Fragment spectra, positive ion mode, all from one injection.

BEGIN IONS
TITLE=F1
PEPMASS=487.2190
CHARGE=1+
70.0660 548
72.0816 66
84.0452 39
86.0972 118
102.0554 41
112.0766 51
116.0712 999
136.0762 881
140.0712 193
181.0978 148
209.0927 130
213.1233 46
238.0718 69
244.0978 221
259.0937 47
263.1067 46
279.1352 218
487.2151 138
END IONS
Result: Ion C24H31N4O7+, likely [M+H]+ of C24H30N4O7; structure open. It comes off at 7.4 min.
Fragment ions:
70.0660: C4H8N+
72.0816: C4H10N+
86.0972: C5H12N+
102.0554: C4H8NO2+
112.0766: C6H10NO+
116.0712: C5H10NO2+
136.0762: C8H10NO+
140.0712: C7H10NO2+
181.0978: C9H13N2O2+
209.0927: C10H13N2O3+
238.0718: C11H12NO5+
244.0978: C14H14NO3+
259.0937: C10H15N2O6+
279.1352: C14H19N2O4+
487.2151: C24H31N4O7+ precursor

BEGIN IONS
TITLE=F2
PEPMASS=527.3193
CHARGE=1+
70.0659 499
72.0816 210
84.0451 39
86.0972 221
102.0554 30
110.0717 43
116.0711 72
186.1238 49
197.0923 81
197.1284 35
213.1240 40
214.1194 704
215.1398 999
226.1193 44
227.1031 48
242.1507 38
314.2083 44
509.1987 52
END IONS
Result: Fragments with one fitting formula: 116.0711 C5H10NO2+, 86.0972 C5H12N+, 72.0816 C4H10N+, 70.0659 C4H8N+. Commonly read as 86.0972 (leucine or isoleucine immonium), 70.0659 (proline immonium), though other structures fit. It comes off at 7.4 min.

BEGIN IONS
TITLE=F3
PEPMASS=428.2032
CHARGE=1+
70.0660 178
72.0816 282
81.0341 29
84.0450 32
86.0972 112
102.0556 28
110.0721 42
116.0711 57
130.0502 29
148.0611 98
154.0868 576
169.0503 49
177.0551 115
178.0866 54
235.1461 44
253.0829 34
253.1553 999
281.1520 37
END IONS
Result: Fragments with one fitting formula: 154.0868 C8H12NO2+, 148.0611 C5H10NO4+, 116.0711 C5H10NO2+, 86.0972 C5H12N+, 72.0816 C4H10N+, 70.0660 C4H8N+. Commonly read as 70.0660 (proline immonium), though other structures fit. Tentative formulas, best first: C19H30N3O8+ (91% of fragment height). It comes off at 7.4 min.

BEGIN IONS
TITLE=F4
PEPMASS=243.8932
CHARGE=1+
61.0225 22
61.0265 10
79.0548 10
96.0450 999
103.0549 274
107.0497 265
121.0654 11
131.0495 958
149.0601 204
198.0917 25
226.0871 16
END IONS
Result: No annotation. It comes off at 7.4 min.

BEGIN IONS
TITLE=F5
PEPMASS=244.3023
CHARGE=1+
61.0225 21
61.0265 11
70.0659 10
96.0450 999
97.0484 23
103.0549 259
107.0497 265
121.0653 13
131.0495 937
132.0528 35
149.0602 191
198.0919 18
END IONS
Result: Not annotated. It comes off at 7.4 min.

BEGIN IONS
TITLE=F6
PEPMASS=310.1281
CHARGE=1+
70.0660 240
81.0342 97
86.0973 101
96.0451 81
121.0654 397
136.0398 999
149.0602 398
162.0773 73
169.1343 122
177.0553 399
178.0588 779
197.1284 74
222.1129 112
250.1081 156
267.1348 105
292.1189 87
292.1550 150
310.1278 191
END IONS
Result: Ion C15H20NO6+, likely [M+H]+ of C15H19NO6; structure open. It comes off at 7.4 min.
Fragment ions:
70.0660: C4H8N+
81.0342: C5H5O+
86.0973: C5H12N+
96.0451: C5H6NO+
121.0654: C8H9O+
136.0398: C7H6NO2+
149.0602: C9H9O2+
162.0773: C6H12NO4+
177.0553: C10H9O3+
222.1129: C12H16NO3+
250.1081: C13H16NO4+
292.1189: C15H18NO5+
310.1278: C15H20NO6+ precursor

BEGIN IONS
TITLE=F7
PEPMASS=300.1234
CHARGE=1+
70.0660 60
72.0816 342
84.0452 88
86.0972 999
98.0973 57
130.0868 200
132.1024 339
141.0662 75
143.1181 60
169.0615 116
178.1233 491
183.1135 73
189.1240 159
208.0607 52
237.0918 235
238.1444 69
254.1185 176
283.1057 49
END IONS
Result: Mass differences fit CH2O2 to 254.1185. Tentative formulas, best first: C17H18NO4+ (74% of fragment height). If right, neutral C17H17NO4, [M+H]+. If C17H18NO4+: main product ions: 254.1185 C16H16NO2+, 237.0918 C16H13O2+, 208.0607 C10H10NO4+, 130.0868 C6H12NO2+, 98.0973 C6H12N+, 86.0972 C5H12N+, 84.0452 C4H6NO+, 72.0816 C4H10N+, 70.0660 C4H8N+. It comes off at 7.4 min.

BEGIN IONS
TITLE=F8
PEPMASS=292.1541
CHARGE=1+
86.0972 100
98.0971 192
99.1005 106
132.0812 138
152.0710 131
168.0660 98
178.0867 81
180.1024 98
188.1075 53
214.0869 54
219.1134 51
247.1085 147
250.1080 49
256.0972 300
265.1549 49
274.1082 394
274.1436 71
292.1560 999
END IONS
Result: Ion C16H22NO4+, likely [M+H]+ of C16H21NO4; structure open. It comes off at 7.4 min.

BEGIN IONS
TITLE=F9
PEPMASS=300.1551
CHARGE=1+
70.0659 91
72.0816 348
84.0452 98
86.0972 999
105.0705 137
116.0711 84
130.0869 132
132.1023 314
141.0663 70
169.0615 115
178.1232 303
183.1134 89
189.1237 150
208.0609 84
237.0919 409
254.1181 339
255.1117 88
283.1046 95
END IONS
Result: Tentative composition C13H22N3O5+. It comes off at 7.4 min.
Fragment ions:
70.0659: C4H8N+
72.0816: C4H10N+
84.0452: C4H6NO+
86.0972: C5H12N+
105.0705: C8H9+
116.0711: C5H10NO2+
130.0869: C6H12NO2+
132.1023: C6H14NO2+
141.0663: C6H9N2O2+
169.0615: C7H9N2O3+
178.1232: C11H16NO+
183.1134: C9H15N2O2+
189.1237: C8H17N2O3+
208.0609: C10H10NO4+

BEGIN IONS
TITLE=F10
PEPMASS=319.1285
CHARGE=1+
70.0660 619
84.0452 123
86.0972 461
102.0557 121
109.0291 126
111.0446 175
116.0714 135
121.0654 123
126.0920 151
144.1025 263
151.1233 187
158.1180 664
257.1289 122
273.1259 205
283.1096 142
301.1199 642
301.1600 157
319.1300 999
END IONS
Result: Composition C16H19N2O5+; not identified further. May be an in-source fragment. It comes off at 7.4 min.
Fragment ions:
70.0660: C4H8N+
84.0452: C4H6NO+
86.0972: C5H12N+
102.0557: C4H8NO2+
109.0291: C6H5O2+
111.0446: C6H7O2+
116.0714: C5H10NO2+
121.0654: C8H9O+
126.0920: C7H12NO+
144.1025: C7H14NO2+
151.1233: C9H15N2+
257.1289: C15H17N2O2+
283.1096: C16H15N2O3+
301.1199: C16H17N2O4+
319.1300: C16H19N2O5+ precursor

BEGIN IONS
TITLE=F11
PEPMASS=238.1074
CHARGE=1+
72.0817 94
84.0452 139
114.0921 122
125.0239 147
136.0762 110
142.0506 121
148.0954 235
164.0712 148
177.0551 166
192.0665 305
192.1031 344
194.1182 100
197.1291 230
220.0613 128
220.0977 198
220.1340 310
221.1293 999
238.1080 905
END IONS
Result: Tentative composition C12H16NO4+. It comes off at 7.4 min.

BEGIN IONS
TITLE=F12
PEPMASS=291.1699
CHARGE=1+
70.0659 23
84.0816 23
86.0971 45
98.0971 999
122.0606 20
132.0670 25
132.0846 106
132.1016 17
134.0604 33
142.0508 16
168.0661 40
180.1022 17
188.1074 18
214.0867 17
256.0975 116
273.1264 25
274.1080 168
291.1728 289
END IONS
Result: Tentative composition C16H23N2O3+. It comes off at 7.4 min.
Fragment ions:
86.0971: C5H12N+
98.0971: C6H12N+
168.0661: C8H10NO3+
291.1728: C16H23N2O3+ precursor

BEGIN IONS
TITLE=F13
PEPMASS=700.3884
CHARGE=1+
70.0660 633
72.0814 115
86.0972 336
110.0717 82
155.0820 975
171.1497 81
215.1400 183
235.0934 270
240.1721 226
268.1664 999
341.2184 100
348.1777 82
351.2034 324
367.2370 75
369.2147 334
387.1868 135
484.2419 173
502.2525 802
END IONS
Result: Fragments with one fitting formula: 171.1497 C9H19N2O+, 155.0820 C7H11N2O2+, 110.0717 C5H8N3+, 86.0972 C5H12N+, 72.0814 C4H10N+, 70.0660 C4H8N+. Commonly read as 86.0972 (leucine or isoleucine immonium), 70.0660 (proline immonium), though other structures fit. It comes off at 7.4 min.

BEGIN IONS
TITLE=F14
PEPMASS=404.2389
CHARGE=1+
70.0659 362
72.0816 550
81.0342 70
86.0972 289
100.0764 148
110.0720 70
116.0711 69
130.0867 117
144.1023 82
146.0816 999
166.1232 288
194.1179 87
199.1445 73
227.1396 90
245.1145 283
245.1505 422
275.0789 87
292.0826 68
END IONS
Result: Ion C18H34N3O7+, likely [M+H]+ of C18H33N3O7; structure open. It comes off at 7.4 min.
Fragment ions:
70.0659: C4H8N+
72.0816: C4H10N+
81.0342: C5H5O+
86.0972: C5H12N+
100.0764: C5H10NO+
110.0720: C5H8N3+
116.0711: C5H10NO2+
130.0867: C6H12NO2+
144.1023: C7H14NO2+
146.0816: C6H12NO3+
166.1232: C10H16NO+
194.1179: C11H16NO2+
199.1445: C10H19N2O2+
227.1396: C11H19N2O3+
245.1145: C10H17N2O5+
245.1505: C11H21N2O4+

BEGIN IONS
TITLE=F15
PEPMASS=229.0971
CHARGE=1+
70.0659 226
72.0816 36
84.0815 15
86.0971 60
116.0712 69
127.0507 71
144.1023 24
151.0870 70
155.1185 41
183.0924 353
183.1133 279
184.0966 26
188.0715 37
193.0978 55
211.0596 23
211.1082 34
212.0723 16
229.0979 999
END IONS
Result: Ion C13H13N2O2+, likely [M+H]+ of C13H12N2O2; structure open. It comes off at 7.4 min.
Fragment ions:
70.0659: C4H8N+
127.0507: C5H7N2O2+
183.0924: C12H11N2+
188.0715: C11H10NO2+
212.0723: C13H10NO2+
229.0979: C13H13N2O2+ precursor

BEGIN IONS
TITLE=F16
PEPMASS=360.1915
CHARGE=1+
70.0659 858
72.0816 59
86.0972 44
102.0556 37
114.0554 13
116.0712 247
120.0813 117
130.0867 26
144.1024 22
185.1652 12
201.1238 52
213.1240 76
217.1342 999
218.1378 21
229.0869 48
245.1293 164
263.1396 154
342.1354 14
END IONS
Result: [M+H]+ of C19H25N3O4; probably Pro-Phe-Pro, O=C(NC(Cc1ccccc1)C(=O)N1CCCC1C(=O)O)C1CCCN1 or a near isomer. It comes off at 7.4 min.
Fragment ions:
70.0659: C4H8N+
72.0816: C4H10N+
86.0972: C5H12N+
116.0712: C5H10NO2+
120.0813: C8H10N+
201.1238: C9H17N2O3+
213.1240: C10H17N2O3+
217.1342: C13H17N2O+
229.0869: C14H13O3+
245.1293: C14H17N2O2+
263.1396: C14H19N2O3+
Ranked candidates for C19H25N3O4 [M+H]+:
Pro-Phe-Pro, O=C(NC(Cc1ccccc1)C(=O)N1CCCC1C(=O)O)C1CCCN1 0.75
Phe-Pro-Pro, NC(Cc1ccccc1)C(=O)N1CCCC1C(=O)N1CCCC1C(=O)O 0.05
other 0.20

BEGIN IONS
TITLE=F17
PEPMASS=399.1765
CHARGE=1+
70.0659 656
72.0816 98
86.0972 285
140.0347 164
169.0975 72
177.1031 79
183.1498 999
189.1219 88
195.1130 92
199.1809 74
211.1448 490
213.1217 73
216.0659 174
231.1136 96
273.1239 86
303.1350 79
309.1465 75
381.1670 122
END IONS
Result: Mass differences fit H2O to 381.1670. Tentative formulas, best first: C18H27N2O8+ (93% of fragment height). If right, neutral C18H26N2O8, [M+H]+. If C18H27N2O8+: assigned ions: 381.1670 C18H25N2O7+, 309.1465 C15H21N2O5+, 303.1350 C16H19N2O4+, 273.1239 C15H17N2O3+, 231.1136 C13H15N2O2+, 216.0659 C12H10NO3+, 211.1448 C11H19N2O2+, 199.1809 C11H23N2O+, 195.1130 C10H15N2O2+, 183.1498 C10H19N2O+, 177.1031 C10H13N2O+, 169.0975 C8H13N2O2+, 140.0347 C6H6NO3+, 86.0972 C5H12N+, 72.0816 C4H10N+, 70.0659 C4H8N+. It comes off at 7.4 min.

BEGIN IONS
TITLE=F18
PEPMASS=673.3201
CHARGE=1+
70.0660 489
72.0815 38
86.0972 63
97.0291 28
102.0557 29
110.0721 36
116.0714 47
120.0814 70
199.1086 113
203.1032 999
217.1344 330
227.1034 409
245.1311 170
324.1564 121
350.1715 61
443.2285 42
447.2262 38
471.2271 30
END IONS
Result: Tentative composition C32H45N6O10+. It comes off at 7.4 min.
Fragment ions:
70.0660: C4H8N+
86.0972: C5H12N+
116.0714: C5H10NO2+
120.0814: C8H10N+
199.1086: C9H15N2O3+
203.1032: C8H15N2O4+
217.1344: C13H17N2O+
227.1034: C10H15N2O4+
324.1564: C15H22N3O5+

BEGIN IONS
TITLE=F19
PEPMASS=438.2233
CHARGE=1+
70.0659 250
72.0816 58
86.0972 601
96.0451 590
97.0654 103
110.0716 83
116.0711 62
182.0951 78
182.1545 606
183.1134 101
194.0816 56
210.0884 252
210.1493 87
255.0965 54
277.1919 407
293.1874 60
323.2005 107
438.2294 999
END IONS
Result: Tentative composition C24H33NNaO5+. This spectrum alone may not be enough to confirm it. It comes off at 7.4 min.
Fragment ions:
70.0659: C4H8N+
72.0816: C4H10N+
86.0972: C5H12N+
96.0451: C5H6NO+
97.0654: C6H9O+
116.0711: C5H10NO2+
182.0951: C11H13NNa+
182.1545: C11H20NO+
194.0816: C10H12NO3+
210.1493: C12H20NO2+
323.2005: C20H28NaO2+
438.2294: C24H33NNaO5+ precursor

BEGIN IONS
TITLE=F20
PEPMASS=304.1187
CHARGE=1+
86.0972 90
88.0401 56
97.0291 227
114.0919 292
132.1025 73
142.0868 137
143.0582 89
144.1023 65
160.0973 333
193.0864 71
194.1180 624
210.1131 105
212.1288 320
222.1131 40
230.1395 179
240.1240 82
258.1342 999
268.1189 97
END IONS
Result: Tentative composition C16H18NO5+. It comes off at 7.4 min.

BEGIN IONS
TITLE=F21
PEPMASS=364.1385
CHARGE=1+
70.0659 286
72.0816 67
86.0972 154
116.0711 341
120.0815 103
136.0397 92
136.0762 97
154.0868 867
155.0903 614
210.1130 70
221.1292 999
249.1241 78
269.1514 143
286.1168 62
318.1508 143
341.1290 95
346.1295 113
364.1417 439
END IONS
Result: Mass differences fit H2O to 346.1295. Fragments with one fitting formula: 154.0868 C8H12NO2+, 136.0762 C8H10NO+, 120.0815 C8H10N+, 116.0711 C5H10NO2+, 86.0972 C5H12N+, 72.0816 C4H10N+, 70.0659 C4H8N+. Commonly read as 86.0972 (leucine or isoleucine immonium), 70.0659 (proline immonium), though other structures fit. It comes off at 7.4 min.

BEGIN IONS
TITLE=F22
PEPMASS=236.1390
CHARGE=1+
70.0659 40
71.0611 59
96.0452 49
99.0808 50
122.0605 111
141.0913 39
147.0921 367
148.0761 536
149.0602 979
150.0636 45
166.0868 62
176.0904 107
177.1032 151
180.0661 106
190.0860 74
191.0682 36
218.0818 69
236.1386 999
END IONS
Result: Fragments with one fitting formula: 147.0921 C9H11N2+, 122.0605 C7H8NO+, 99.0808 C6H11O+, 71.0611 C3H7N2+. Tentative formulas, best first: C12H18N3O2+ (70% of fragment height). It comes off at 7.4 min.

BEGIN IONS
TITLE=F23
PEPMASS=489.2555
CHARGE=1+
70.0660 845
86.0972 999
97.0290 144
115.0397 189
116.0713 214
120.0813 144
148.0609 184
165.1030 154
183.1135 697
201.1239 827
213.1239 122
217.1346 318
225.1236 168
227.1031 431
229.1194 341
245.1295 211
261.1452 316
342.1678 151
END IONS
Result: Tentative composition C21H37N4O9+. It comes off at 7.4 min.
Fragment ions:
70.0660: C4H8N+
86.0972: C5H12N+
97.0290: C5H5O2+
115.0397: C5H7O3+
116.0713: C5H10NO2+
120.0813: C8H10N+
148.0609: C5H10NO4+
165.1030: C9H13N2O+
183.1135: C9H15N2O2+
201.1239: C9H17N2O3+
213.1239: C10H17N2O3+
217.1346: C13H17N2O+
225.1236: C11H17N2O3+
227.1031: C10H15N2O4+
229.1194: C10H17N2O4+
245.1295: C14H17N2O2+
261.1452: C11H21N2O5+
342.1678: C15H24N3O6+

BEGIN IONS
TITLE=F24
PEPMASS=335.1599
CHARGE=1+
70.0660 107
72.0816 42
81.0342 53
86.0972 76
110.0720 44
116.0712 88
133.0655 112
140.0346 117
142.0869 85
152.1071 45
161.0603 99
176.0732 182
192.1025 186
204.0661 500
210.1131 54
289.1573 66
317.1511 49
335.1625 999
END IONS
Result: Ion C17H23N2O5+, likely [M+H]+ of C17H22N2O5; structure open. It comes off at 7.4 min.
Fragment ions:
70.0660: C4H8N+
72.0816: C4H10N+
81.0342: C5H5O+
86.0972: C5H12N+
116.0712: C5H10NO2+
133.0655: C9H9O+
140.0346: C6H6NO3+
142.0869: C7H12NO2+
152.1071: C9H14NO+
161.0603: C10H9O2+
192.1025: C11H14NO2+
204.0661: C11H10NO3+
210.1131: C11H16NO3+
317.1511: C17H21N2O4+
335.1625: C17H23N2O5+ precursor

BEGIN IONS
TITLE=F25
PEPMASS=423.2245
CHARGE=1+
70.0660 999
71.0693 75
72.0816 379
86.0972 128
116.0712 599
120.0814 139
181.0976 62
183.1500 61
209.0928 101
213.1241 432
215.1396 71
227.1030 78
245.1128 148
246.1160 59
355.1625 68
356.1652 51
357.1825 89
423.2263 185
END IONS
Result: Fragments with one fitting formula: 120.0814 C8H10N+, 116.0712 C5H10NO2+, 86.0972 C5H12N+, 72.0816 C4H10N+, 70.0660 C4H8N+. Commonly read as 70.0660 (proline immonium), though other structures fit. It comes off at 7.4 min.

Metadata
Source given for the study: cereal vinegar sediment (food)
Mass spectrometer: Q Exactive HF-X
Material: cereal vinegar sediment
Method: positive mode, HSS T3, Q Exactive HF-X
Extract: 80% methanol
Title: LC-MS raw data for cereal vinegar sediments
